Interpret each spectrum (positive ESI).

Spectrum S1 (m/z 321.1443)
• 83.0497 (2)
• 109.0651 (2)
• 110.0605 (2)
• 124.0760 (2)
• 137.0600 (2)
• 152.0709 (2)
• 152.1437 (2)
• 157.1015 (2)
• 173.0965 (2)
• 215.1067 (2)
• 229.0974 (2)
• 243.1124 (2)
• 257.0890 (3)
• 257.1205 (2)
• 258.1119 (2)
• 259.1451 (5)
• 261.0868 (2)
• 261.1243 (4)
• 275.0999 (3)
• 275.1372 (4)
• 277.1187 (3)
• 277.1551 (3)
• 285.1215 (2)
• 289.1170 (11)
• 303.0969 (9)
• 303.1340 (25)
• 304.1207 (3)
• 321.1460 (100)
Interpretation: Ion C16H21N2O5+, likely [M+H]+ of C16H20N2O5; structure open. Estimated probability 0.81. Eluted at 164 s.
Annotated peaks: 83.0497 C5H7O+ | 109.0651 C7H9O+ | 110.0605 C6H8NO+ | 124.0760 C7H10NO+ | 137.0600 C8H9O2+ | 152.0709 C8H10NO2+ | 152.1437 C10H18N+ | 157.1015 C12H13+ | 173.0965 C12H13O+ | 215.1067 C14H15O2+ | 229.0974 C13H13N2O2+ | 259.1451 C15H19N2O2+ | 261.0868 C13H13N2O4+ | 261.1243 C14H17N2O3+ | 277.1187 C14H17N2O4+ | 277.1551 C15H21N2O3+ | 303.1340 C16H19N2O4+ | 321.1460 C16H21N2O5+ (precursor)

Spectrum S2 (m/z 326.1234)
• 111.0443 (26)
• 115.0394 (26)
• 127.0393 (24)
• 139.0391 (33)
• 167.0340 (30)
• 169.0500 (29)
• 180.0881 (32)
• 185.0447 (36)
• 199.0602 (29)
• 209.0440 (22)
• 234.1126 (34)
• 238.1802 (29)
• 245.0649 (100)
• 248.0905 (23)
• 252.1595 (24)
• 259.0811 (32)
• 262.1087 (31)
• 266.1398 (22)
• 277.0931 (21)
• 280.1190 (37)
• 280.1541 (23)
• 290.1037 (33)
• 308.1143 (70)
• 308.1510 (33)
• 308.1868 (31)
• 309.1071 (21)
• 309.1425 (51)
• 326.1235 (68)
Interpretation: Ion C15H20NO7+, likely [M+H]+ of C15H19NO7; structure open. Estimated probability 0.94. Eluted at 166 s.
Chance of each structure for C15H19NO7 [M+H]+: O=C(O)CCCC(NC(Cc1ccc(O)cc1)C(=O)O)C(=O)O 0.16 | other 0.84
Annotated peaks: 111.0443 C6H7O2+ | 115.0394 C5H7O3+ | 127.0393 C6H7O3+ | 139.0391 C7H7O3+ | 167.0340 C8H7O4+ | 169.0500 C8H9O4+ | 180.0881 C6H14NO5+ | 185.0447 C8H9O5+ | 199.0602 C9H11O5+ | 234.1126 C13H16NO3+ | 259.0811 C11H15O7+ | 262.1087 C14H16NO4+ | 280.1190 C14H18NO5+ | 290.1037 C15H16NO5+ | 308.1143 C15H18NO6+ | 326.1235 C15H20NO7+ (precursor)

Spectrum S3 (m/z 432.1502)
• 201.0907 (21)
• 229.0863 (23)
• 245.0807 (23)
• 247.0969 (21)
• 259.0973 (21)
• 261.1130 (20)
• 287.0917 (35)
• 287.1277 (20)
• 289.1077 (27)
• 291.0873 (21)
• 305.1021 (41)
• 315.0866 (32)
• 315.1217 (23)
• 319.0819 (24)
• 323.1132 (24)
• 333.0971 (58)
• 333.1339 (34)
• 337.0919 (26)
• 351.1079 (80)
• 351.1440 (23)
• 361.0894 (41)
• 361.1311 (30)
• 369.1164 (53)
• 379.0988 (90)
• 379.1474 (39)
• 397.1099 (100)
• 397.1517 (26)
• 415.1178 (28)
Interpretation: The ion is C18H26NO11+. Estimated probability 0.95. Eluted at 167 s.
Annotated peaks: 201.0907 C13H13O2+ | 229.0863 C14H13O3+ | 247.0969 C14H15O4+ | 259.0973 C15H15O4+ | 261.1130 C15H17O4+ | 287.0917 C16H15O5+ | 287.1277 C17H19O4+ | 289.1077 C16H17O5+ | 291.0873 C15H15O6+ | 305.1021 C16H17O6+ | 315.0866 C17H15O6+ | 319.0819 C16H15O7+ | 323.1132 C16H19O7+ | 333.0971 C17H17O7+ | 337.0919 C16H17O8+ | 351.1079 C17H19O8+ | 379.1474 C15H25NO10+•

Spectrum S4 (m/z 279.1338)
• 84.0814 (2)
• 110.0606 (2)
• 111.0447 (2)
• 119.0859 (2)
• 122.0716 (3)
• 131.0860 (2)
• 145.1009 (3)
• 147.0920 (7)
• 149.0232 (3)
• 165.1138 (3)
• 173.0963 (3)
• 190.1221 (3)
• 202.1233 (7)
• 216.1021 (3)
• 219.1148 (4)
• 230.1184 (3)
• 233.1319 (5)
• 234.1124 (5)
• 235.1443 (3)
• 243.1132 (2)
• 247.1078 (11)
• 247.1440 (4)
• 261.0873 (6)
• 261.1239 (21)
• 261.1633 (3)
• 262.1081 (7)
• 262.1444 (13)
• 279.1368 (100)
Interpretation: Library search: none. Formula: undetermined. Losses from the precursor: NH3 to 262.1081, H2O to 261.1239, CH4O to 247.1078, C5H8O4 to 147.0920. Low-mass fragments fit 147.0920 C9H11N2+, 131.0860 C10H11+, 122.0716 C6H8N3+, 119.0859 C9H11+, 111.0447 C6H7O2+, 110.0606 C6H8NO+, 84.0814 C5H10N+. Eluted at 167 s.

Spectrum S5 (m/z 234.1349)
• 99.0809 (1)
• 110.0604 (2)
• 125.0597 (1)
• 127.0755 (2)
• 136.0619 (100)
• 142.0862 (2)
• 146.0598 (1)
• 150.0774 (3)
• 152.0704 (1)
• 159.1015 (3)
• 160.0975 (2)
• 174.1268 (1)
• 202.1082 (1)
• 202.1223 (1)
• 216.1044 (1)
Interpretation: Best ion formula, uncertain: C11H16N5O+. Estimated probability 0.55. Eluted at 170 s.
Annotated peaks: 136.0619 C5H6N5+

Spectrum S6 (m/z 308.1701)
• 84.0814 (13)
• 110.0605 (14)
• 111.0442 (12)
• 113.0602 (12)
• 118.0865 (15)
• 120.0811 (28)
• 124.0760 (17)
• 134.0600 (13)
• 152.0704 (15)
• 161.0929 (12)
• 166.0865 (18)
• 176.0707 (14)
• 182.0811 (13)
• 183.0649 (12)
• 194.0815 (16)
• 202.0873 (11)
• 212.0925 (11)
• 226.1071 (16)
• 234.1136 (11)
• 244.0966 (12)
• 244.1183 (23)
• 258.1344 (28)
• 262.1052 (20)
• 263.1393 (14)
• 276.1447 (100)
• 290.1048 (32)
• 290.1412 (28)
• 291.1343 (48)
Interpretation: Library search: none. Formula: undetermined. Losses from the precursor: CH4O to 276.1447. Low-mass fragments fit 161.0929 C6H13N2O3+, 124.0760 C7H10NO+, 120.0811 C8H10N+, 118.0865 C5H12NO2+, 113.0602 C6H9O2+, 110.0605 C6H8NO+, 84.0814 C5H10N+. Eluted at 172 s.

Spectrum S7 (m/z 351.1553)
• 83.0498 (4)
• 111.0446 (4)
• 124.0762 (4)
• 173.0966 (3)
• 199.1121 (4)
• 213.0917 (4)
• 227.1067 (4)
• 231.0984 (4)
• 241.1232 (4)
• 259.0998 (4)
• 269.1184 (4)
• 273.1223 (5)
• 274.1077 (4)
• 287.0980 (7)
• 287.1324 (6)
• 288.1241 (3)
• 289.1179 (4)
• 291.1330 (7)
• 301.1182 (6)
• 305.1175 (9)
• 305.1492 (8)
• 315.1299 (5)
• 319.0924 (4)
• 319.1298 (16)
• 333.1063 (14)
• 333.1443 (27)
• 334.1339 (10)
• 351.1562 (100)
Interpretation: Best ion formula, uncertain: C17H23N2O6+. Eluted at 173 s.

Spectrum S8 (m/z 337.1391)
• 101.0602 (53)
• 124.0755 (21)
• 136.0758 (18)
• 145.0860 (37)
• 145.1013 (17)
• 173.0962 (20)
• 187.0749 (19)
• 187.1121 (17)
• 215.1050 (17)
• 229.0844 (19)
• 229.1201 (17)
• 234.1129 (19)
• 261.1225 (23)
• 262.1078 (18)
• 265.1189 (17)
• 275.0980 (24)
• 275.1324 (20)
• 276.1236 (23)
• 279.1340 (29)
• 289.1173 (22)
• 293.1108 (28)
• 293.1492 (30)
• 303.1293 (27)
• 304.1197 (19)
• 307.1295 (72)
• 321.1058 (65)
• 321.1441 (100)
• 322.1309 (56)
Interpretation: The ion is C16H21N2O6+. A better scan would help confirm this. Estimated probability 0.92. Eluted at 174 s.
Annotated peaks: 101.0602 C5H9O2+ | 124.0755 C7H10NO+ | 136.0758 C8H10NO+ | 145.0860 C7H13O3+ | 145.1013 C11H13+ | 173.0962 C12H13O+ | 187.1121 C13H15O+ | 234.1129 C13H16NO3+ | 262.1078 C14H16NO4+ | 265.1189 C13H17N2O4+ | 276.1236 C15H18NO4+ | 279.1340 C14H19N2O4+ | 307.1295 C15H19N2O5+

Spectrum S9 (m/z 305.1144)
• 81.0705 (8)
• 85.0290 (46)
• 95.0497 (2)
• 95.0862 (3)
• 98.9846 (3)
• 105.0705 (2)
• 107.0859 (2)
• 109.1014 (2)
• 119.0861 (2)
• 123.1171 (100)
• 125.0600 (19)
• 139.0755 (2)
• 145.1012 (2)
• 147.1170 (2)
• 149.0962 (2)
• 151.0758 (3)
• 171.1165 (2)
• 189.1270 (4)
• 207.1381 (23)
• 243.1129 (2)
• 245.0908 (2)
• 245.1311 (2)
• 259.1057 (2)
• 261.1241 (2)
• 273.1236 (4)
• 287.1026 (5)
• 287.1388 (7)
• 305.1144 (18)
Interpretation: Best ion formula, uncertain: C15H17N2O5+. Possibly formed in the source. Eluted at 175 s.

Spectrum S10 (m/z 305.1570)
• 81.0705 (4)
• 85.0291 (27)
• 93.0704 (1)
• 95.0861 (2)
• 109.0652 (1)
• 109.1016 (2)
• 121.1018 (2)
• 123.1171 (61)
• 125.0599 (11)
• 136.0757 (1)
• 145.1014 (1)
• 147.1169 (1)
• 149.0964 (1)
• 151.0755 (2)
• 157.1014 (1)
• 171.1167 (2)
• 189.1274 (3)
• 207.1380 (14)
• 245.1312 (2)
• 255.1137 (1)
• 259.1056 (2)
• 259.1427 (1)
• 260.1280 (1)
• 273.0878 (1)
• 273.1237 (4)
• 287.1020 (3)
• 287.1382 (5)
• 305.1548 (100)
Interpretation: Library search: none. Formula candidates: C18H25O2S+ 0.80; C12H26NaO7+ 0.14. Assuming C18H25O2S+: fragment formulas: 207.1380 C13H19O2+, 189.1274 C13H17O+, 125.0599 C7H9O2+, 123.1171 C9H15+, 85.0291 C4H5O2+, 81.0705 C6H9+. Eluted at 175 s.

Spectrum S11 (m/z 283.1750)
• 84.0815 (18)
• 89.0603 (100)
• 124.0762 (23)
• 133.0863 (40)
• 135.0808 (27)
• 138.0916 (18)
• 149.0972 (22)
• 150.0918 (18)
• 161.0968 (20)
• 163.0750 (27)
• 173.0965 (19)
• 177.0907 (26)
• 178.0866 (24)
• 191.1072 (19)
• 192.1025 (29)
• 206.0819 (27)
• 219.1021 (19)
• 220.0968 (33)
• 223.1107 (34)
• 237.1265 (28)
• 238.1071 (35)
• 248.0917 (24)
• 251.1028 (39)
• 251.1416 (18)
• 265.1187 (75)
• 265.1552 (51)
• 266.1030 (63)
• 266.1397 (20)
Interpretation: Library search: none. Formula: undetermined. Low-mass fragments fit 150.0918 C9H12NO+, 138.0916 C8H12NO+, 133.0863 C6H13O3+, 124.0762 C7H10NO+, 89.0603 C4H9O2+, 84.0815 C5H10N+. Eluted at 176 s.

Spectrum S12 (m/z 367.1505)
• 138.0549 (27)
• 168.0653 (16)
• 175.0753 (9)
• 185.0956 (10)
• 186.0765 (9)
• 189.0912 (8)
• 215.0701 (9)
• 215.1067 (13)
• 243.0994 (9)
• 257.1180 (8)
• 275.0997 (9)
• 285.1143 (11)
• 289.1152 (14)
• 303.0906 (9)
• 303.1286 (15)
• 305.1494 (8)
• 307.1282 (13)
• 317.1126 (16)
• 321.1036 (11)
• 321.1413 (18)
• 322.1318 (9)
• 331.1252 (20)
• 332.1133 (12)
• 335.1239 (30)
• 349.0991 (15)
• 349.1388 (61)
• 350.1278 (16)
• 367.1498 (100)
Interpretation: Best ion formula, uncertain: C17H23N2O7+. Eluted at 183 s.

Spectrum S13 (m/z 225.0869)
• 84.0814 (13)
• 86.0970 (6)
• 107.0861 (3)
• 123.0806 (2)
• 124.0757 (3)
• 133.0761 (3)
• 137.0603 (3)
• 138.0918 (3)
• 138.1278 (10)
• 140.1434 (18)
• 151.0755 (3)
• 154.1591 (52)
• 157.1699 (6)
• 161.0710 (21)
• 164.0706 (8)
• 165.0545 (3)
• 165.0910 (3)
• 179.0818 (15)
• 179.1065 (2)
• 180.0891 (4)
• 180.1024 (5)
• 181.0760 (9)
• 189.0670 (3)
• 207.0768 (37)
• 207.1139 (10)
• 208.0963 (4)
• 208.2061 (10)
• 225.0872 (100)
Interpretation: Best ion formula, uncertain: C10H13N2O4+. Eluted at 185 s.

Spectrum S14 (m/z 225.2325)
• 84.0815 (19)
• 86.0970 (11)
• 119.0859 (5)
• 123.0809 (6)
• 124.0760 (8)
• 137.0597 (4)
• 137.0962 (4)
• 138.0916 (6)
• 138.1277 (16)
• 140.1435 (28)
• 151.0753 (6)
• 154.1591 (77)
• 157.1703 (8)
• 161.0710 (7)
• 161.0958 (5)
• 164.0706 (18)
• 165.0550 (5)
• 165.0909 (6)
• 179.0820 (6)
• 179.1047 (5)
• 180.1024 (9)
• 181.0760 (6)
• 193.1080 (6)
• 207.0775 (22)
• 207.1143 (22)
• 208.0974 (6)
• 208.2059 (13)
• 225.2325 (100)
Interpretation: Ion C14H29N2+, likely [M+H]+ of C14H28N2; structure open. Estimated probability 0.76. Eluted at 186 s.
Annotated peaks: 84.0815 C5H10N+ | 86.0970 C5H12N+ | 119.0859 C9H11+ | 138.1277 C9H16N+ | 140.1435 C9H18N+ | 154.1591 C10H20N+ | 157.1703 C9H21N2+ | 208.2059 C14H26N+ | 225.2325 C14H29N2+ (precursor)

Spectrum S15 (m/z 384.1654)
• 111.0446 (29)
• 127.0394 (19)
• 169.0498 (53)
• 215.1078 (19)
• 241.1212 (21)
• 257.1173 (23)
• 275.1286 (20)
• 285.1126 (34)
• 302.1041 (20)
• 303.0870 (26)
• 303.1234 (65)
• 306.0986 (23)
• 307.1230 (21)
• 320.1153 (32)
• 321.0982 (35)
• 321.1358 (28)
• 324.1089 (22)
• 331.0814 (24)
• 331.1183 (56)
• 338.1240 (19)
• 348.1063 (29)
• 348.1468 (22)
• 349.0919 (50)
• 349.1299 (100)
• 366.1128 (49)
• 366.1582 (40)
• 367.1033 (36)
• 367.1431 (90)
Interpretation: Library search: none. Formula: undetermined. Losses from the precursor: H2O + NH3 to 349.1299, C2H6O to 338.1240. Low-mass fragments fit 127.0394 C6H7O3+, 111.0446 C6H7O2+. Eluted at 188 s.

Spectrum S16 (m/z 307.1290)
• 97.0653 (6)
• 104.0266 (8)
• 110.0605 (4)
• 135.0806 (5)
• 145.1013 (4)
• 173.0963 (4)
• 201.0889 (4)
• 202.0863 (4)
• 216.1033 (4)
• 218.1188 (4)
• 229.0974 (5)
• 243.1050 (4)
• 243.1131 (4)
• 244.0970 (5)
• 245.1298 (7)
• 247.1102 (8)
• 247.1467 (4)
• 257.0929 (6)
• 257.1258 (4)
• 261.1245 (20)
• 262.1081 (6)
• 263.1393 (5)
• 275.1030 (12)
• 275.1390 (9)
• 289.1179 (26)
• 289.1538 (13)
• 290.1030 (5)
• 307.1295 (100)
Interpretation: Best ion formula, uncertain: C15H19N2O5+. Estimated probability 0.85. Eluted at 188 s.
Annotated peaks: 97.0653 C6H9O+ | 104.0266 C7H4O+• | 110.0605 C6H8NO+ | 135.0806 C9H11O+ | 145.1013 C11H13+ | 173.0963 C12H13O+ | 202.0863 C12H12NO2+ | 216.1033 C13H14NO2+ | 218.1188 C13H16NO2+ | 229.0974 C13H13N2O2+ | 243.1131 C14H15N2O2+ | 244.0970 C14H14NO3+ | 245.1298 C14H17N2O2+ | 257.0929 C14H13N2O3+ | 261.1245 C14H17N2O3+ | 262.1081 C14H16NO4+ | 263.1393 C14H19N2O3+ | 275.1030 C14H15N2O4+ | 290.1030 C15H16NO5+ | 307.1295 C15H19N2O5+ (precursor)

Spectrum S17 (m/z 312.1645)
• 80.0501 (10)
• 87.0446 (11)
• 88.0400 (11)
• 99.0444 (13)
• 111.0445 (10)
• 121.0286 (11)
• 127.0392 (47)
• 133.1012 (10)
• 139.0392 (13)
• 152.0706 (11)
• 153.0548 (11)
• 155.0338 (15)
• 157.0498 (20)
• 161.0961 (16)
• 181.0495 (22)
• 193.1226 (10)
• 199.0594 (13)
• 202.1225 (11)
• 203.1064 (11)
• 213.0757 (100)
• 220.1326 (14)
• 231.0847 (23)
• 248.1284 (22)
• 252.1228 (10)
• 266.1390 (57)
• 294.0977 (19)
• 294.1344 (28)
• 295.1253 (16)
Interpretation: Best ion formula, uncertain: C12H26NO8+. Estimated probability 0.64. Eluted at 190 s.
Annotated peaks: 87.0446 C4H7O2+ | 99.0444 C5H7O2+ | 111.0445 C6H7O2+ | 121.0286 C7H5O2+ | 127.0392 C6H7O3+ | 133.1012 C10H13+ | 139.0392 C7H7O3+ | 152.0706 C8H10NO2+ | 153.0548 C8H9O3+ | 155.0338 C7H7O4+ | 157.0498 C7H9O4+ | 161.0961 C11H13O+ | 181.0495 C9H9O4+ | 213.0757 C10H13O5+

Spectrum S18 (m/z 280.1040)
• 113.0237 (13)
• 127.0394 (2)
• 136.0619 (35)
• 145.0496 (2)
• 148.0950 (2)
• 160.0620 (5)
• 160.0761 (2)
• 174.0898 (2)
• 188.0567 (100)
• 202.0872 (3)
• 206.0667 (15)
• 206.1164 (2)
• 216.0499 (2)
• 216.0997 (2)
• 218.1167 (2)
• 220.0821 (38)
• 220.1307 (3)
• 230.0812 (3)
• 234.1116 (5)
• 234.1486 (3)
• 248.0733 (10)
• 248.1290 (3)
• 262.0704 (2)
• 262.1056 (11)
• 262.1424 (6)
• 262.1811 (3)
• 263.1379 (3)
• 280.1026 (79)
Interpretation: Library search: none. Formula: undetermined. Low-mass fragments fit 136.0619 C5H6N5+, 113.0237 C5H5O3+. Eluted at 191 s.

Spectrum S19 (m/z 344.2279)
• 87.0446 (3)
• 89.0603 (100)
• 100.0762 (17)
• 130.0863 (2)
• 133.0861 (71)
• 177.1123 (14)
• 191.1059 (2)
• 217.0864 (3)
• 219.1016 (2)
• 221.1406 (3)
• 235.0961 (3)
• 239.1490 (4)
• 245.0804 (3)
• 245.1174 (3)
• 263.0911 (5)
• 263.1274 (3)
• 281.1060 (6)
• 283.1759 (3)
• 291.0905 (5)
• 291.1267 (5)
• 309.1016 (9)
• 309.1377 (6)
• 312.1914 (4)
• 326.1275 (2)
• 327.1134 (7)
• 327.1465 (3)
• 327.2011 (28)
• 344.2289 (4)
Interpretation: [M+NH4]+ of C14H30O8; probably heptaethylene glycol, OCCOCCOCCOCCOCCOCCOCCO or a near isomer. Estimated probability 0.90. Eluted at 191 s.
Chance of each structure for C14H30O8 [M+NH4]+: heptaethylene glycol, OCCOCCOCCOCCOCCOCCOCCO 0.15 | other 0.85
Annotated peaks: 89.0603 C4H9O2+ | 133.0861 C6H13O3+ | 177.1123 C8H17O4+ | 344.2289 C14H34NO8+ (precursor)

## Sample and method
Source given for the study: environmental samples
MS platform: Q Exactive
Preparation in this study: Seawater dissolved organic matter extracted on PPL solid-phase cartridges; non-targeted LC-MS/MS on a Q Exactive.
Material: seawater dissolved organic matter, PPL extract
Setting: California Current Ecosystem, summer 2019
Extract: PPL solid-phase extraction
Project: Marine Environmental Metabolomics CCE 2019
